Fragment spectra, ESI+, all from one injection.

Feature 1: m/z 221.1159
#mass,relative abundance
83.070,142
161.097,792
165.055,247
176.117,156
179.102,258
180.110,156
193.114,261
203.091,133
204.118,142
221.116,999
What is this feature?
Ion C13H17O3+, likely [M+H]+ of C13H16O3; structure open. This scan alone may not settle the call. RT = 6.0 min.
Peaks: 161.097 C11H13O+ (C2H4O2 lost); 165.055 C9H9O3+ (C4H8 lost); 221.116 C13H17O3+ (precursor)

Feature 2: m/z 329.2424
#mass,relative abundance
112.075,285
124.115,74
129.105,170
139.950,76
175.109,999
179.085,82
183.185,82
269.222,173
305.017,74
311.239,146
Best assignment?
Precursor loses C2H4O2 to 269.222. Tentative formulas, best first: C17H33N2O4+ 0.09. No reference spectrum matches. RT = 4.5 min

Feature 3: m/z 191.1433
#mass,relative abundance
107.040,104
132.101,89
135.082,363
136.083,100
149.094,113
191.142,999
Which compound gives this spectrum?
Composition C13H19O+; not identified further. This scan alone may not settle the call. RT = 5.0 min.
Peaks: 135.082 C9H11O+ (C4H8 lost); 149.094 C10H13O+ (C3H6 lost); 191.142 C13H19O+ (precursor)

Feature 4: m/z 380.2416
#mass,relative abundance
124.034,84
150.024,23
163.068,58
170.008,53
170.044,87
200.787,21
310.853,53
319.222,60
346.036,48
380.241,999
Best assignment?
Composition C19H35NNaO5+; not identified further. This ion alone may not settle the call. RT = 5.9 min

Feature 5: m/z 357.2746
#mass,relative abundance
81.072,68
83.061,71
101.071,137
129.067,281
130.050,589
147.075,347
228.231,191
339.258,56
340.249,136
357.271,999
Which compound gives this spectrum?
[M+H]+ of C19H36N2O4; a weak lead is Gln-C14:0, CCCCCCCCCCCCCC(=O)NC(CCC(N)=O)C(=O)O or something close to it. Class: Carboxylic acids and derivatives. RT = 5.5 min.
Possible structures for C19H36N2O4 [M+H]+ (probability): Gln-C14:0, CCCCCCCCCCCCCC(=O)NC(CCC(N)=O)C(=O)O (0.59); not listed (0.41)
Peaks: 83.061 C4H7N2+; 101.071 C4H9N2O+; 129.067 C5H9N2O2+; 130.050 C5H8NO3+; 147.075 C5H11N2O3+; 228.231 C14H30NO+; 340.249 C19H34NO4+ (NH3 lost); 357.271 C19H37N2O4+ (precursor)

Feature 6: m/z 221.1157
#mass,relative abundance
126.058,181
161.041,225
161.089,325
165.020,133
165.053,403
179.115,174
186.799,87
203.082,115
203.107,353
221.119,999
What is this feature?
Tentative composition C13H17O3+. This scan alone may not settle the call. RT = 6.0 min

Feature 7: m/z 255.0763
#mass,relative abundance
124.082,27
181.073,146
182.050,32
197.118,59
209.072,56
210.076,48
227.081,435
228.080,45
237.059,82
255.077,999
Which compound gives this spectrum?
Ion C14H11N2O3+, likely [M+H]+ of C14H10N2O3; structure open. This scan alone may not settle the call. RT = 4.1 min.
Possible structures for C14H10N2O3 [M+H]+ (probability): 9H-Pyrido(3,4-b)indole-3-carboxylic acid, 1-acetyl-, CC(=O)c1nc(C(=O)O)cc2c1[nH]c1ccccc12 (0.13); O=C(O)c1cc2c([nH]c3ccccc32)c(C=CO)n1 (in silico) (0.04); 5-methyl-4-oxo-1H-1,10-phenanthroline-2-carboxylic acid, Cc1cc2cccnc2c2[nH]c(C(=O)O)cc(=O)c12 (0.03); not listed (0.80)
Peaks: 209.072 C13H9N2O+ (CH2O2 lost); 227.081 C13H11N2O2+ (CO lost); 255.077 C14H11N2O3+ (precursor)

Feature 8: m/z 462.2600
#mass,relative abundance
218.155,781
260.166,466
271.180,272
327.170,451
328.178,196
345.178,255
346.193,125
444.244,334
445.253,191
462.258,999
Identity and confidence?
Tentative formulas, best first: C24H36N3O6+ 0.39. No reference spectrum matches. RT = 4.6 min

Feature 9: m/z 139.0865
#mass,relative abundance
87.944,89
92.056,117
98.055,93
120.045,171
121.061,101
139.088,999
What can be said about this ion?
Tentative composition C7H11N2O+. This scan alone may not settle the call. RT = 5.1 min

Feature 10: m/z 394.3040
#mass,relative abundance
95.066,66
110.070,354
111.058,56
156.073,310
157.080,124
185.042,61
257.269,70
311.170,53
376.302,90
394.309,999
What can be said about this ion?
Ion C22H40N3O3+, likely [M+H]+ of C22H39N3O3; structure open. RT = 5.6 min

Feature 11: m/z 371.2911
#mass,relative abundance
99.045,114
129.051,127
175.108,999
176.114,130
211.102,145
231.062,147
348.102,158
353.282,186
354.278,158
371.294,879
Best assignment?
Ion C20H39N2O4+, likely [M+H]+ of C20H38N2O4; structure open. Class: Carboxylic acids and derivatives. This scan alone may not settle the call. RT = 5.4 min.
Possible structures for C20H38N2O4 [M+H]+ (probability): CCCCCCCCCCCCC(=O)NC(CCCNC(C)=O)C(=O)O (in silico) (0.14); CCCCCCCCCCCCC(=O)NCCCC(NC(C)=O)C(=O)O (in silico) (0.06); not listed (0.80)
Peaks: 99.045 C5H7O2+; 175.108 C7H15N2O3+; 353.282 C20H37N2O3+ (H2O lost)

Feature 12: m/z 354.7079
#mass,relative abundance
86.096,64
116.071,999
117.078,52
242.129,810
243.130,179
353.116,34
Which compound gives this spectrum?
Small ions: 116.071 C5H10NO2+, 86.096 C5H12N+. No formula scored well. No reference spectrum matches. RT = 3.9 min

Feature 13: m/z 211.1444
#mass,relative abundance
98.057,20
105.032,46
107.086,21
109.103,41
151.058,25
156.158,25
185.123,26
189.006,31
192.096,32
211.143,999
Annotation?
Composition C11H19N2O2+; not identified further. This scan alone may not settle the call. RT = 4.7 min

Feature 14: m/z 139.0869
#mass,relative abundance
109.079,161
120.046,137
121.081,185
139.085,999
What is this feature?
Tentative composition C7H11N2O+. This scan alone may not settle the call. RT = 5.5 min

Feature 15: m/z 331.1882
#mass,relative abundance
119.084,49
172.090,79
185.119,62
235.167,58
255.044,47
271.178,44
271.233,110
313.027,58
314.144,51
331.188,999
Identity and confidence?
Composition C18H28NaO4+; not identified further. This ion alone may not settle the call. RT = 5.9 min

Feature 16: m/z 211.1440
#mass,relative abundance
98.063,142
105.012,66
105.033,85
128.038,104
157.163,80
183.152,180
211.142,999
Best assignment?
Composition C11H19N2O2+; not identified further. This scan alone may not settle the call. RT = 4.0 min

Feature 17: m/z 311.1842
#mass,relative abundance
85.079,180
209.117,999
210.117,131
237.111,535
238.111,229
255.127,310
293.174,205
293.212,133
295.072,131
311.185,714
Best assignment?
Ion C17H27O5+, likely [M+H]+ of C17H26O5; structure open. This scan alone may not settle the call. RT = 4.9 min.
Peaks: 209.117 C12H17O3+; 237.111 C13H17O4+ (C4H10O lost); 293.174 C17H25O4+ (H2O lost); 311.185 C17H27O5+ (precursor)

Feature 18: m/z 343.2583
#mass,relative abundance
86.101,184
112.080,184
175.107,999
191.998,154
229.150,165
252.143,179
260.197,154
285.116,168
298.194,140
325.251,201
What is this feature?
Tentative composition C18H35N2O4+. This scan alone may not settle the call. RT = 4.7 min

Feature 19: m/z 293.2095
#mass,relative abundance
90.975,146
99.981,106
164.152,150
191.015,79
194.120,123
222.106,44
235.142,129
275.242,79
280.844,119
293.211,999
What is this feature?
Tentative composition C18H29O3+. This scan alone may not settle the call. RT = 5.9 min

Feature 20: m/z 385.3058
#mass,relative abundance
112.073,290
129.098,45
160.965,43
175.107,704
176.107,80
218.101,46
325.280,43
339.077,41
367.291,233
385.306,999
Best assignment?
Tentative composition C21H41N2O4+. This scan alone may not settle the call. RT = 5.7 min.
Peaks: 175.107 C7H15N2O3+; 176.107 C11H14NO+; 367.291 C21H39N2O3+ (H2O lost); 385.306 C21H41N2O4+ (precursor)

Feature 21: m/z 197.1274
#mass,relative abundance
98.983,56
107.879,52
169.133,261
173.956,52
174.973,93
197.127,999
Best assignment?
Ion C10H17N2O2+, likely [M+H]+ of C10H16N2O2; structure open. This scan alone may not settle the call. RT = 5.9 min.
Peaks: 169.133 C9H17N2O+ (CO lost); 197.127 C10H17N2O2+ (precursor)

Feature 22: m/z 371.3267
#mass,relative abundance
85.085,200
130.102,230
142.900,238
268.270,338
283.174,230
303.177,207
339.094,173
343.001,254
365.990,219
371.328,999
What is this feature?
Tentative composition C21H43N2O3+. This scan alone may not settle the call. RT = 5.3 min

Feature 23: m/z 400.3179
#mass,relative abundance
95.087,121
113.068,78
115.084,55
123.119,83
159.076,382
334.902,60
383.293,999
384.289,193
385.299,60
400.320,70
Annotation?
Tentative composition C21H42N3O4+. This ion alone may not settle the call. RT = 5.8 min.
Peaks: 95.087 C7H11+; 159.076 C6H11N2O3+; 383.293 C21H39N2O4+ (NH3 lost); 384.289 C20H38N3O4+ (CH4 lost); 400.320 C21H42N3O4+ (precursor)

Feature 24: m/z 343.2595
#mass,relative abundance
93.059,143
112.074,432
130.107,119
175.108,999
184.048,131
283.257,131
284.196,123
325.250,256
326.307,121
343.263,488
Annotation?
Tentative composition C18H35N2O4+. This scan alone may not settle the call. RT = 4.7 min.
Peaks: 112.074 C6H10NO+; 175.108 C7H15N2O3+; 325.250 C18H33N2O3+ (H2O lost); 343.263 C18H35N2O4+ (precursor)

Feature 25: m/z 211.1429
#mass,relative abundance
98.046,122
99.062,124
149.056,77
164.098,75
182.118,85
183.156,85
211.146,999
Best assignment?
Tentative composition C11H19N2O2+. This scan alone may not settle the call. RT = 4.0 min

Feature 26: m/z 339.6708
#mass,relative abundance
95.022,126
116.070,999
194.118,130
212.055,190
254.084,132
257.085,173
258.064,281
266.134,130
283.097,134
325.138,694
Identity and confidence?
Small ions: 116.070 C5H10NO2+. No formula scored well. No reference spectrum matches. RT = 4.0 min

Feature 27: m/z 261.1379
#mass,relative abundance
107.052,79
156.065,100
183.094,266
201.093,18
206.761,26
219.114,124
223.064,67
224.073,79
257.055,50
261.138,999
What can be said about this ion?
Tentative formulas, best first: C10H21N4O2S+ 0.11. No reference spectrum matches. RT = 5.4 min

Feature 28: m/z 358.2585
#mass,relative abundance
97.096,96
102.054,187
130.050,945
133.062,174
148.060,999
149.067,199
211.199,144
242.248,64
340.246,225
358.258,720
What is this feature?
[M+H]+ of C19H35NO5; a weak lead is 2-(tetradecanoylamino)pentanedioic acid, CCCCCCCCCCCCCC(=O)NC(CCC(=O)O)C(=O)O or something close to it. Class: Carboxylic acids and derivatives. This scan alone may not settle the call. RT = 5.9 min.
Possible structures for C19H35NO5 [M+H]+ (probability): 2-(tetradecanoylamino)pentanedioic acid, CCCCCCCCCCCCCC(=O)NC(CCC(=O)O)C(=O)O (0.40); not listed (0.60)
Peaks: 102.054 C4H8NO2+; 130.050 C5H8NO3+; 148.060 C5H10NO4+; 242.248 C15H32NO+; 340.246 C19H34NO4+ (H2O lost); 358.258 C19H36NO5+ (precursor)

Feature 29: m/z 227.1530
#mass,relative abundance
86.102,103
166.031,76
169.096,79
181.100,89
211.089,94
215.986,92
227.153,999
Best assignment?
Tentative composition C15H19N2+. This scan alone may not settle the call. RT = 5.0 min

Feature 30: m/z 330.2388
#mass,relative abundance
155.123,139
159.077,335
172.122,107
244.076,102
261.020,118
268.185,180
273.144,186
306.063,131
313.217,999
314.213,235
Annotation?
Tentative composition C16H32N3O4+. This scan alone may not settle the call. Some main peaks are unassigned, so the spectrum may be mixed. RT = 4.3 min

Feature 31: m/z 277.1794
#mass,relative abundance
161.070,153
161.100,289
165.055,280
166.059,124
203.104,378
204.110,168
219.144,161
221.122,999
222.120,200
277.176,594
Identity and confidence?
Composition C17H25O3+; not identified further. This scan alone may not settle the call. Some main peaks are unassigned, so the spectrum may be mixed. RT = 6.0 min

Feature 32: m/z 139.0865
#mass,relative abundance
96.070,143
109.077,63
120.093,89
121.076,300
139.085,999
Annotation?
Ion C7H11N2O+, likely [M+H]+ of C7H10N2O; structure open. RT = 5.4 min.
Possible structures for C7H10N2O [M+H]+ (probability): 2-methyl-4,5,6,6a-tetrahydrocyclopenta[d]imidazol-5-ol, CC1=NC2CC(O)CC2=N1 (0.35); 1-(3-methyl-1,2-dihydropyrazin-6-yl)ethanone, CC(=O)C1=CN=C(C)CN1 (0.09); 3-(2-methyl-1H-imidazol-5-yl)prop-2-en-1-ol, Cc1ncc(C=CCO)[nH]1 (0.05); [2-(methylamino)-3-pyridinyl]methanol, CNc1ncccc1CO (0.03); not listed (0.48)
Peaks: 109.077 C6H9N2+ (CH2O lost); 121.076 C7H9N2+ (H2O lost); 139.085 C7H11N2O+ (precursor)

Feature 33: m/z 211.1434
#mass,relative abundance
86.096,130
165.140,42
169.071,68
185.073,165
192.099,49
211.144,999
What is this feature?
Composition C11H19N2O2+; not identified further. This scan alone may not settle the call. RT = 3.9 min

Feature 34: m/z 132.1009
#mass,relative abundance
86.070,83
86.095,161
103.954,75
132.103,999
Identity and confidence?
Ion C6H14NO2+, likely [M+H]+ of C6H13NO2; structure open. Class: Carboxylic acids and derivatives. RT = 5.4 min.
Possible structures for C6H13NO2 [M+H]+ (probability): Isoleucine, CCC(C)C(N)C(=O)O (0.27); Leucine, CC(C)CC(N)C(=O)O (0.05); not listed (0.68)
Peaks: 86.095 C5H12N+ (CH2O2 lost); 132.103 C6H14NO2+ (precursor)

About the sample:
Organism: Staphylococcus epidermidis
MS platform: maXis
Run details: setting: healthy human skin isolate; material: bacterial culture supernatant extract; medium: Tryptic Soy Broth; extract: methanol
Title: Staphylococcus healthy skin isolates
